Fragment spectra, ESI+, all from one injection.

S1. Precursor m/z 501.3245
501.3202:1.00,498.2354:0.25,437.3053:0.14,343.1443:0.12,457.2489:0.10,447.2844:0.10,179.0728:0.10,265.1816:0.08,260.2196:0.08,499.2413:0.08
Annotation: Tentative composition C30H45O6+. A better scan would help confirm this. Retention time: 5.3 min.

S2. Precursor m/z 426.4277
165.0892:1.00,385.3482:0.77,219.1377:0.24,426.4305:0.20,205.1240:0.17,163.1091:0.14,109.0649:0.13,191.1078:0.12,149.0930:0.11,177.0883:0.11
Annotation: Tentative composition C27H56NO2+. A better scan would help confirm this. Some main peaks are unassigned, so the spectrum may be mixed. Retention time: 9.5 min.

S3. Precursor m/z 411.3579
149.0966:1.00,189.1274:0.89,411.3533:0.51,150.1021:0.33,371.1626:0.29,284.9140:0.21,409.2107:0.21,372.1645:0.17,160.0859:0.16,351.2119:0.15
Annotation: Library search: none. No formula scored well. Small ions: 160.0859 C9H10N3+, 149.0966 C10H13O+. Retention time: 5.8 min.

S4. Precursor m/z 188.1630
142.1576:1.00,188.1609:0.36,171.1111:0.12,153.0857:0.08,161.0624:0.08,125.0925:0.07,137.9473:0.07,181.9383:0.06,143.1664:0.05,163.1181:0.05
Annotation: The ion is C10H22NO2+. A better scan would help confirm this. Retention time: 3.4 min.

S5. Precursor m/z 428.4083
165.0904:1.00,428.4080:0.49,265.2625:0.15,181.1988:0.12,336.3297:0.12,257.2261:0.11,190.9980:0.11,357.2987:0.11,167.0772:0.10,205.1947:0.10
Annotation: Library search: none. Tentative formulas, best first: C26H54NO3+, score 0.29. Retention time: 8.7 min.

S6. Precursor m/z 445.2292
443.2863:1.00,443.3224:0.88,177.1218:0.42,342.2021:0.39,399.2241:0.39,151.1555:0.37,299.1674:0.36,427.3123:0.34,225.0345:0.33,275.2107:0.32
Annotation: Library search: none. No formula scored well. Precursor loses CH2O2 to 399.2241. Retention time: 10.0 min.

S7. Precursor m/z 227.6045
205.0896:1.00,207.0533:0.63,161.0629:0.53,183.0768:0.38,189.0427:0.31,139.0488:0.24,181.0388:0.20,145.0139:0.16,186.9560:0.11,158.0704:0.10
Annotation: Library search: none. No formula scored well. Retention time: 2.7 min.

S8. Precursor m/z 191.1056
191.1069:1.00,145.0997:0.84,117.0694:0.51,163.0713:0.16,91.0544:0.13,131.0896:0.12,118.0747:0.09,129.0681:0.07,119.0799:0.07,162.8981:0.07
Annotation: Tentative composition C12H15O2+. A better scan would help confirm this. Retention time: 3.7 min.

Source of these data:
Species: Homo sapiens
Acquired on: maXis
Study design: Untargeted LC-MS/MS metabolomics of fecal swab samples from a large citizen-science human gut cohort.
Clinical group: unhealthy (not otherwise specified)
Extract: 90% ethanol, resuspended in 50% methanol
Material: feces
Title: AmericanGut3K dataset
MassIVE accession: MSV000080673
